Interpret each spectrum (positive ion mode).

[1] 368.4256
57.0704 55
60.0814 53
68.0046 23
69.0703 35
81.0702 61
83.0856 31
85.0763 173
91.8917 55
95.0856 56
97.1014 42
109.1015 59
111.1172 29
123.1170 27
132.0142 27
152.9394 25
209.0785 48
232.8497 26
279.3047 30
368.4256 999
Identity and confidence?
By mass alone: 111.1172 C8H15+, 109.1015 C8H13+, 97.1014 C7H13+, 95.0856 C7H11+, 85.0763 C4H9N2+, 83.0856 C6H11+, 81.0702 C6H9+, 69.0703 C5H9+, 60.0814 C3H10N+, 57.0704 C4H9+. RT = 444 s

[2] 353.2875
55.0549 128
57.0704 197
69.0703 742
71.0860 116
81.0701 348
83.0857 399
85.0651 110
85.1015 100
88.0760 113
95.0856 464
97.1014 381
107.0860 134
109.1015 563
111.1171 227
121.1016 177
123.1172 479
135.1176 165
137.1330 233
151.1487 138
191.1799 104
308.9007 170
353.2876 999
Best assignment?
By mass alone: 151.1487 C11H19+, 137.1330 C10H17+, 135.1176 C10H15+, 111.1171 C8H15+, 109.1015 C8H13+, 107.0860 C8H11+, 97.1014 C7H13+, 95.0856 C7H11+, 88.0760 C4H10NO+, 85.1015 C6H13+, 85.0651 C5H9O+, 83.0857 C6H11+, 81.0701 C6H9+, 71.0860 C5H11+, 69.0703 C5H9+, 57.0704 C4H9+, 55.0549 C4H7+. RT = 425 s

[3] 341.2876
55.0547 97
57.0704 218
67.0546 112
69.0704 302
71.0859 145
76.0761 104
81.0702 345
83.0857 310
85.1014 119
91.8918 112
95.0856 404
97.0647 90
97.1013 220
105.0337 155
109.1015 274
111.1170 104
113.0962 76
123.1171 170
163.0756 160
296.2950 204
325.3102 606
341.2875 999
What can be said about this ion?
By mass alone: 113.0962 C7H13O+, 111.1170 C8H15+, 109.1015 C8H13+, 97.1013 C7H13+, 97.0647 C6H9O+, 95.0856 C7H11+, 85.1014 C6H13+, 83.0857 C6H11+, 81.0702 C6H9+, 76.0761 C3H10NO+, 71.0859 C5H11+, 69.0704 C5H9+, 67.0546 C5H7+, 57.0704 C4H9+, 55.0547 C4H7+. RT = 427 s

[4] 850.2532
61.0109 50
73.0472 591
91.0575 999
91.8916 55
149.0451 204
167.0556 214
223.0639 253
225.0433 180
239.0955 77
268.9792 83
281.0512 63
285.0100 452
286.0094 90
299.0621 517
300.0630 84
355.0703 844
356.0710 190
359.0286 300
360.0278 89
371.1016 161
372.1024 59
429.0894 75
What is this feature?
Likely siloxane background ion. RT = 495 s

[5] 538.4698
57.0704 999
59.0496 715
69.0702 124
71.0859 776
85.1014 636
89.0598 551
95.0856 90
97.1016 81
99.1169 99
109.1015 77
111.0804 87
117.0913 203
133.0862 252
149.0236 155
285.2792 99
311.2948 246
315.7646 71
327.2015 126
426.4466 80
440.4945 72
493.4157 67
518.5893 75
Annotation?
C29H64NO7+; most likely C29H60O7 as [M+NH4]+. No structure assigned. Likely class: Organooxygen compounds. RT = 443 s.
Possible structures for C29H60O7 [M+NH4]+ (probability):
CCCCCCCCCCCCCOCC(C)OCC(C)OCC(C)OCC(C)OCCOCCO: 25%
CCCCCCCCCCCCCCOCC(C)OCC(C)OCC(C)OCCOCCOCCO: 4%
CCCCCCCCCCCCCCCOCC(C)OCC(C)OCCOCCOCCOCCO: 3%
not listed: 68%
Annotated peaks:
57.0704: C4H9+
59.0496: C3H7O+
69.0702: C5H9+
71.0859: C5H11+
85.1014: C6H13+
95.0856: C7H11+
97.1016: C7H13+
99.1169: C7H15+
109.1015: C8H13+
111.0804: C7H11O+
117.0913: C6H13O2+
285.2792: C18H37O2+

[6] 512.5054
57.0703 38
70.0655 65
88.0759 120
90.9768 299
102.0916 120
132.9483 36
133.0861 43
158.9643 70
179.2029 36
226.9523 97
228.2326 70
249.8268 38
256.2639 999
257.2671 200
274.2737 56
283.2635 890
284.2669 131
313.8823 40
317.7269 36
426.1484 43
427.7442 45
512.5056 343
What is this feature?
Ranked ion formulas (unconfirmed): C32H66NO3+, score 0.55. Assuming C32H66NO3+: assigned ions: 283.2635 C18H35O2+, 256.2639 C16H34NO+, 228.2326 C14H30NO+, 102.0916 C5H12NO+, 88.0759 C4H10NO+, 70.0655 C4H8N+. RT = 498 s

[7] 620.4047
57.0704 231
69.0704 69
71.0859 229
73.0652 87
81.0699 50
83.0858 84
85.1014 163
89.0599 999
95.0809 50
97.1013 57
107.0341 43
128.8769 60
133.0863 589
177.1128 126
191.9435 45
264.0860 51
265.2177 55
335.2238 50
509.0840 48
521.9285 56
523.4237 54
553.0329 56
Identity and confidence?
Best ion formula, uncertain: C28H62NO11S+. The call may need more than this one scan. RT = 425 s.
Possible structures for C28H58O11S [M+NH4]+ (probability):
CCCCCCCCCCCCCCOCCOCCOCCOCCOCCOCCOCCOS(=O)(=O)O: 38%
not listed: 62%
Annotated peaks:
57.0704: C4H9+
69.0704: C5H9+
71.0859: C5H11+
73.0652: C4H9O+
81.0699: C6H9+
83.0858: C6H11+
85.1014: C6H13+
89.0599: C4H9O2+
97.1013: C7H13+
107.0341: C3H7O4+
133.0863: C6H13O3+
177.1128: C8H17O4+
265.2177: C17H29O2+

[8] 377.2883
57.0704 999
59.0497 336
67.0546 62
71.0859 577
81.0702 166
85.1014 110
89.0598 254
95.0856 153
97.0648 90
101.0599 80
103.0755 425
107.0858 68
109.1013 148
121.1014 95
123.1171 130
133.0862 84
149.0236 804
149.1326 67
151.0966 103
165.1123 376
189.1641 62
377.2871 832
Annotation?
By mass alone: 149.1326 C11H17+, 133.0862 C6H13O3+, 109.1013 C8H13+, 107.0858 C8H11+, 103.0755 C5H11O2+, 101.0599 C5H9O2+, 97.0648 C6H9O+, 95.0856 C7H11+, 89.0598 C4H9O2+, 85.1014 C6H13+, 81.0702 C6H9+, 71.0859 C5H11+, 67.0546 C5H7+, 59.0497 C3H7O+, 57.0704 C4H9+. Often a marker: 89.0598 (polyethylene glycol unit); isomers are possible. RT = 434 s

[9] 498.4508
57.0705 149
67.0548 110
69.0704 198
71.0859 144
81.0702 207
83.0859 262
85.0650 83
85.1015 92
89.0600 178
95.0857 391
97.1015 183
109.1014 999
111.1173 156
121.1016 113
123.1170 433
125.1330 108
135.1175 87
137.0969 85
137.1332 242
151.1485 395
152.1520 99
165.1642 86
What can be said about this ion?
Best ion formula, uncertain: C30H60NO4+. RT = 438 s.
Annotated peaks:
57.0705: C4H9+
67.0548: C5H7+
69.0704: C5H9+
71.0859: C5H11+
81.0702: C6H9+
83.0859: C6H11+
85.0650: C5H9O+
85.1015: C6H13+
95.0857: C7H11+
97.1015: C7H13+
109.1014: C8H13+
111.1173: C8H15+
125.1330: C9H17+
135.1175: C10H15+
137.0969: C9H13O+
137.1332: C10H17+
151.1485: C11H19+
165.1642: C12H21+

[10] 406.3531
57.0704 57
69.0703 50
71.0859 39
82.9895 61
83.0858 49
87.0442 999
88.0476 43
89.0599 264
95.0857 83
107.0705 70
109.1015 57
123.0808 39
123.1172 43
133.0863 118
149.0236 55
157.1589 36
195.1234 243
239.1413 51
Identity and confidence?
Best ion formula, uncertain: C22H48NO5+. RT = 432 s.
Annotated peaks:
57.0704: C4H9+
69.0703: C5H9+
83.0858: C6H11+
87.0442: C4H7O2+
95.0857: C7H11+
107.0705: C4H11O3+
109.1015: C8H13+
195.1234: C8H19O5+

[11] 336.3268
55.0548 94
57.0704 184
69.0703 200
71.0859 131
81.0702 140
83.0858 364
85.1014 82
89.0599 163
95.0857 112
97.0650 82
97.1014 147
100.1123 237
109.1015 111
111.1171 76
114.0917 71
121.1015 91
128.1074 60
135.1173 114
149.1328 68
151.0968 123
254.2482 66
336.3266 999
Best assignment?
C22H42NO+; most likely C22H41NO as [M+H]+. No structure assigned. RT = 424 s.
Annotated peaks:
55.0548: C4H7+
57.0704: C4H9+
69.0703: C5H9+
71.0859: C5H11+
81.0702: C6H9+
83.0858: C6H11+
85.1014: C6H13+
95.0857: C7H11+
97.0650: C6H9O+
97.1014: C7H13+
100.1123: C6H14N+
109.1015: C8H13+
111.1171: C8H15+
114.0917: C6H12NO+
128.1074: C7H14NO+
135.1173: C10H15+
149.1328: C11H17+
254.2482: C16H32NO+
336.3266: C22H42NO+ precursor

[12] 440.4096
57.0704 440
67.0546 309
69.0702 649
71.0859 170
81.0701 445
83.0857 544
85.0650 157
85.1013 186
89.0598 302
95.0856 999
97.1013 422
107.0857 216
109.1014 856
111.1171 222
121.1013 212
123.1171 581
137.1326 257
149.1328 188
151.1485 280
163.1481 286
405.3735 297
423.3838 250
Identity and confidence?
C27H54NO3+; most likely C27H50O3 as [M+NH4]+. No structure assigned. RT = 433 s.
Annotated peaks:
57.0704: C4H9+
67.0546: C5H7+
69.0702: C5H9+
71.0859: C5H11+
81.0701: C6H9+
83.0857: C6H11+
85.0650: C5H9O+
85.1013: C6H13+
95.0856: C7H11+
97.1013: C7H13+
107.0857: C8H11+
109.1014: C8H13+
111.1171: C8H15+
137.1326: C10H17+
149.1328: C11H17+
151.1485: C11H19+
163.1481: C12H19+
405.3735: C27H49O2+
423.3838: C27H51O3+

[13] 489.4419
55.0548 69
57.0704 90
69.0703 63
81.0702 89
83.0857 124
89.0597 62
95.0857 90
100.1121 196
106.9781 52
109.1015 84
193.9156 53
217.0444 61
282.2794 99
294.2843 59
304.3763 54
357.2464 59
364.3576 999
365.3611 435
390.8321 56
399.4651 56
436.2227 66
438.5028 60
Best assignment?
Best ion formula, uncertain: C31H57N2O2+. RT = 489 s.
Annotated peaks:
55.0548: C4H7+
57.0704: C4H9+
69.0703: C5H9+
81.0702: C6H9+
83.0857: C6H11+
95.0857: C7H11+
100.1121: C6H14N+
109.1015: C8H13+
282.2794: C18H36NO+
364.3576: C24H46NO+

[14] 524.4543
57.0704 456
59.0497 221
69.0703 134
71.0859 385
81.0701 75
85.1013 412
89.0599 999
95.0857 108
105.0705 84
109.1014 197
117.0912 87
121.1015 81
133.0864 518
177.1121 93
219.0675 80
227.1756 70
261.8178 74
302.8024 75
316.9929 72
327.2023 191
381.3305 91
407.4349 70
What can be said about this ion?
C28H62NO7+; most likely C28H58O7 as [M+NH4]+. No structure assigned. RT = 430 s.
Possible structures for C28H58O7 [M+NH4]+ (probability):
CCCCCCCCCCCCCCCCOCCOCCOCCOCCOCCOCCO: 20%
CCCCCCCCCCCCCCCCOCC(COCCOCCOCCOCCO)OC (in silico): 4%
not listed: 76%
Annotated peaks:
57.0704: C4H9+
59.0497: C3H7O+
69.0703: C5H9+
71.0859: C5H11+
81.0701: C6H9+
85.1013: C6H13+
95.0857: C7H11+
105.0705: C8H9+
109.1014: C8H13+
117.0912: C6H13O2+

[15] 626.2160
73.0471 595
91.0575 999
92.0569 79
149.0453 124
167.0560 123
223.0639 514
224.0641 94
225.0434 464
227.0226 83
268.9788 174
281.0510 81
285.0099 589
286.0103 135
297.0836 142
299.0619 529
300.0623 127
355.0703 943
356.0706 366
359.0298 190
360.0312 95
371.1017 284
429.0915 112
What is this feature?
Likely siloxane background ion. RT = 484 s

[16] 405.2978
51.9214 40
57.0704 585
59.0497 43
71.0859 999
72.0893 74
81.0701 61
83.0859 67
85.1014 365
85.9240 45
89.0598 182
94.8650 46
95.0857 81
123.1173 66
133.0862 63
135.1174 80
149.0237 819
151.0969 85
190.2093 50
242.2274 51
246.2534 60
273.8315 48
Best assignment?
By mass alone: 151.0969 C6H15O4+, 135.1174 C10H15+, 133.0862 C6H13O3+, 95.0857 C7H11+, 89.0598 C4H9O2+, 85.1014 C6H13+, 83.0859 C6H11+, 81.0701 C6H9+, 71.0859 C5H11+, 57.0704 C4H9+. Often a marker: 89.0598 (polyethylene glycol unit); isomers are possible. Ranked ion formulas (unconfirmed): C23H42NaO4+, score 0.12. RT = 454 s

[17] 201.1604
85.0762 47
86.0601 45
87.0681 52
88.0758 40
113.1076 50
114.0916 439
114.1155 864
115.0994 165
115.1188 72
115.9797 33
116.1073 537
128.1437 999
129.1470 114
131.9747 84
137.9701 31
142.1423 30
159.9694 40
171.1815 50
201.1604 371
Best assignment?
Ranked ion formulas (unconfirmed): C10H21N2O2+, score 0.83. The first would be C10H20N2O2 as [M+H]+. Assuming C10H21N2O2+: main product ions: 128.1437 C8H18N+, 116.1073 C6H14NO+, 114.0916 C6H12NO+, 113.1076 C6H13N2+, 88.0758 C4H10NO+, 86.0601 C4H8NO+, 85.0762 C4H9N2+. RT = 498 s

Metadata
Acquired on: Q Exactive
This injection: run type: blank
Title: U19 T1000 Serum Untargeted Metabolomics
